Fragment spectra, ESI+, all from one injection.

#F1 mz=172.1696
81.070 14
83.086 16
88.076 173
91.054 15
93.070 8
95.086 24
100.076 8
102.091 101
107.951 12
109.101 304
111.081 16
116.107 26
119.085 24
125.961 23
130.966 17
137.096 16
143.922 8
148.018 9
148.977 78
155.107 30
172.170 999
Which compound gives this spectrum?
Likely formula C10H21NO ([M+H]+, ion C10H22NO+). This scan alone may not settle the call. Observed at 9.1 min.
Candidates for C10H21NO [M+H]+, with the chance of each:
Decanamide, CCCCCCCCCC(N)=O, p=11%
N,N-Dimethyloctanamide, CCCCCCCC(=O)N(C)C, p=6%
other, p=83%

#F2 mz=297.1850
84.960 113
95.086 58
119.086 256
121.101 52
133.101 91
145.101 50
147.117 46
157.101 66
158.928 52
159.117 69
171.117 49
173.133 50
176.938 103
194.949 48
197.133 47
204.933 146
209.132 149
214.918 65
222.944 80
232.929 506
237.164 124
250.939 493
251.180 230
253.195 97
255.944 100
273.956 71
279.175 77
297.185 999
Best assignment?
Neutral losses: H2O to 279.175, CO2 to 253.195, CH2O2 to 251.180, C2H4O2 to 237.164. Composition C20H25O2+; not identified further. Observed at 9.1 min.

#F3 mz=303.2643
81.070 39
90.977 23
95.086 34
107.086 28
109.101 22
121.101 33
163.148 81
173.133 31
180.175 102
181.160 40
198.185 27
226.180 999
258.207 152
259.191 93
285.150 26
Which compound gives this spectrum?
Neutral losses: C2H7N to 258.207. Tentatively Gly-C14:0, CCCCCCCCCCCCCC(=O)NCC(=O)O or a related isomer (C16H31NO3, [M+NH4]+). Observed at 9.1 min.
Candidates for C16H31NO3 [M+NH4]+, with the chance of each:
Gly-C14:0, CCCCCCCCCCCCCC(=O)NCC(=O)O, p=9%
CC(C)NC(=O)CCCCCCCCCCCC(=O)O (in silico), p=3%
other, p=88%

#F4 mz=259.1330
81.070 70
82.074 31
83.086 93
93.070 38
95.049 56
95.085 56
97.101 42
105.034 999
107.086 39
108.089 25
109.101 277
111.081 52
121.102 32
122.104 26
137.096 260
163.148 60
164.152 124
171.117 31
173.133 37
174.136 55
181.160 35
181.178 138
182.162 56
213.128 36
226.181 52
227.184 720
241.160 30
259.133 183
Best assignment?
Likely formula C16H18O3 ([M+H]+, ion C16H19O3+). Observed at 9.2 min.

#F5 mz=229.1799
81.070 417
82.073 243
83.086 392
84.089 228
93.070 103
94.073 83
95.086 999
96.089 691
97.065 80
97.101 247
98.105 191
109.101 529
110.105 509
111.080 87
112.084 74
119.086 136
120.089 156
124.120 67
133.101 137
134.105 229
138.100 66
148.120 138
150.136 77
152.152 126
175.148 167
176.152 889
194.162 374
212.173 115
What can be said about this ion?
Neutral losses: 3 H2O to 175.148. Likely formula C13H24O3 ([M+H]+, ion C13H25O3+). Much of the strong signal is not assigned to this ion. Observed at 9.4 min.

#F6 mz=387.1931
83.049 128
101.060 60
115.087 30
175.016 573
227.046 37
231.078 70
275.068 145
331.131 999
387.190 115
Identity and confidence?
Neutral losses: C4H8 to 331.131. Best ion formula, uncertain: C21H27N2O5+. Observed at 9.6 min.

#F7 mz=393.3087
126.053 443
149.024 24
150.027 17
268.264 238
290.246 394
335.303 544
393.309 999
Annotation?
[M+Na]+ of C21H42N2O3; probably Myristamidopropyl betaine, CCCCCCCCCCCCCC(=O)NCCC[N+](C)(C)CC(=O)[O-] or a near isomer. Class: Carboxylic acids and derivatives. Observed at 9.6 min.
Candidates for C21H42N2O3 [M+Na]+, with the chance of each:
Myristamidopropyl betaine, CCCCCCCCCCCCCC(=O)NCCC[N+](C)(C)CC(=O)[O-], p=74%
other, p=26%

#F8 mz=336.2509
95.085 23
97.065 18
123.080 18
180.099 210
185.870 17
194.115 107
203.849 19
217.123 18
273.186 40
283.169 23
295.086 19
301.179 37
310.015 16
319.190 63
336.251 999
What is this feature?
Best ion formula, uncertain: C18H35NNaO3+. This scan alone may not settle the call. Observed at 9.7 min.

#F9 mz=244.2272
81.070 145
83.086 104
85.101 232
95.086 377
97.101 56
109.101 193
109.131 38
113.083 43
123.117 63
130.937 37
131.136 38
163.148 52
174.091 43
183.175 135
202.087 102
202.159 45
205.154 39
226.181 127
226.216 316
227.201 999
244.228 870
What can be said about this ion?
Neutral losses: NH3 to 227.201, H2O to 226.216. Tentatively N-lauroylethanolamine, CCCCCCCCCCCC(=O)NCCO or a related isomer (C14H29NO2, [M+H]+). Observed at 9.8 min.
Candidates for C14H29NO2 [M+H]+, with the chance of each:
N-lauroylethanolamine, CCCCCCCCCCCC(=O)NCCO, p=51%
N-(3-hydroxypropyl)undecanamide, CCCCCCCCCCC(=O)NCCCO, p=11%
2-aminoethyl dodecanoate, CCCCCCCCCCCC(=O)OCCN, p=5%
other, p=33%

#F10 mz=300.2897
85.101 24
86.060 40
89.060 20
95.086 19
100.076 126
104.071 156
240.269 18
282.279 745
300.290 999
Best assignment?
Neutral losses: H2O to 282.279. Tentatively the lipid SPB 18:1;O2 (C18H37NO2, [M+H]+). Observed at 10.0 min.

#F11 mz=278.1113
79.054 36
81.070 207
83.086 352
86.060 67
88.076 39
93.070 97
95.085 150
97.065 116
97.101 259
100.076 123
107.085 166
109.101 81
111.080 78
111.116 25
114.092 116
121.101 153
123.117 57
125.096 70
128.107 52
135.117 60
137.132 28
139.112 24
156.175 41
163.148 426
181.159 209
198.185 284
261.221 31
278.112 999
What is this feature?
Likely formula C12H24BrNO ([M+H]+, ion C12H25BrNO+). Observed at 10.0 min.
Candidates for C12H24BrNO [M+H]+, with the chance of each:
12-bromododecanamide, NC(=O)CCCCCCCCCCCBr, p=37%
other, p=63%

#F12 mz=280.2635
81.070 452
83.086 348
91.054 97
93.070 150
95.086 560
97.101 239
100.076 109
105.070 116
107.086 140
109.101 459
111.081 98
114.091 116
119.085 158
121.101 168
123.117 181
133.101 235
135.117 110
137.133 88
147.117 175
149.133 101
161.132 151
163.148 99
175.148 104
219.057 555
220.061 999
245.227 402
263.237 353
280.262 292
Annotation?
Neutral losses: NH3 to 263.237, H2O + NH3 to 245.227. Composition C18H34NO+; not identified further. Observed at 10.0 min.

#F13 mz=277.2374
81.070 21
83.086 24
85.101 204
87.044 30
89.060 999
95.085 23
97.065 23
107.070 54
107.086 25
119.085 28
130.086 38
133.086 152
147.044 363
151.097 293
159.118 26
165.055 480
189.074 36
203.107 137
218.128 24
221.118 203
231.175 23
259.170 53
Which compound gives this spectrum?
Tentatively 2-[2-(2-nonoxyethoxy)ethoxy]ethanol, CCCCCCCCCOCCOCCOCCO (C15H32O4, [M+H]+). Class: Organooxygen compounds. Observed at 10.1 min.
Candidates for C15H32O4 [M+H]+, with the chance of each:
2-[2-(2-nonoxyethoxy)ethoxy]ethanol, CCCCCCCCCOCCOCCOCCO, p=62%
other, p=38%

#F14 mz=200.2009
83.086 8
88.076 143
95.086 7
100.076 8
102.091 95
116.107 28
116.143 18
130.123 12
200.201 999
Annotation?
[M+H]+ of C12H25NO; probably Dodecanamide, CCCCCCCCCCCC(N)=O or a near isomer. Class: Fatty Acyls. Observed at 10.1 min.
Candidates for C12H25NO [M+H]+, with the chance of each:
Dodecanamide, CCCCCCCCCCCC(N)=O, p=82%
other, p=18%

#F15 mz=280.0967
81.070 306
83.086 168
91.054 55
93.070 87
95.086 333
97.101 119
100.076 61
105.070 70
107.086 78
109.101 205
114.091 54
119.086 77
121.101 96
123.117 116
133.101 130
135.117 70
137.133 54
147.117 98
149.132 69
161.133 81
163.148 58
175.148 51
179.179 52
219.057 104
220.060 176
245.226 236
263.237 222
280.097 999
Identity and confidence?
Best ion formula, uncertain: C18H16OP+. What was isolated is the M+1 isotope of that ion. Observed at 10.2 min.

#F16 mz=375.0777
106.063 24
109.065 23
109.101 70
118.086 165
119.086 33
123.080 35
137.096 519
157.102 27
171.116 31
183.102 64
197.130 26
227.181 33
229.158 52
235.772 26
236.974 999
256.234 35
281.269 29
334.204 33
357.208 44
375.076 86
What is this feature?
Small ions: 137.096 C9H13O+, 118.086 C5H12NO2+, 109.101 C8H13+. Candidate ion formulas, none certain: C12H15N4O10+ 0.12. Observed at 10.2 min.

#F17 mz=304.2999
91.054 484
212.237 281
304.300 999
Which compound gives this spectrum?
[M]+ of C21H38N: Benzododecinium, CCCCCCCCCCCC[N+](C)(C)Cc1ccccc1, or an isomer much like it. Class: Benzene and substituted derivatives. Observed at 10.2 min.
Candidates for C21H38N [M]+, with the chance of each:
Benzododecinium, CCCCCCCCCCCC[N+](C)(C)Cc1ccccc1, p=97%
other, p=3%

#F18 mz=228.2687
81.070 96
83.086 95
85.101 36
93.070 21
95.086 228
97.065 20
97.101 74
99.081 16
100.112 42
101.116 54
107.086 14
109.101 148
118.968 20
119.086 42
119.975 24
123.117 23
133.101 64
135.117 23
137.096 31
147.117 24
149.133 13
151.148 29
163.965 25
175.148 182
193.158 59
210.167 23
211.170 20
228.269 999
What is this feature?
Best ion formula, uncertain: C15H34N+. Observed at 10.2 min.

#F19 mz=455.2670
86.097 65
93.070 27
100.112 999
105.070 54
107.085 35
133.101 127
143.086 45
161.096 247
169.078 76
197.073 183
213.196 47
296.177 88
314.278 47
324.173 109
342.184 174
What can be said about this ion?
Small ions: 133.101 C10H13+, 105.070 C8H9+, 100.112 C6H14N+, 86.097 C5H12N+. Observed at 10.2 min.

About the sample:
Source given for the study: environmental samples
Instrument: Q Exactive
Preparation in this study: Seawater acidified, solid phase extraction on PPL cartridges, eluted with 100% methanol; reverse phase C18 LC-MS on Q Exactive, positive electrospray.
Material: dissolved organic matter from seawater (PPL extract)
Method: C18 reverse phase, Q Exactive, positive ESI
Extract: solid phase extraction (PPL), methanol
Title: Lab ETNP 2017 and 2018
Accession: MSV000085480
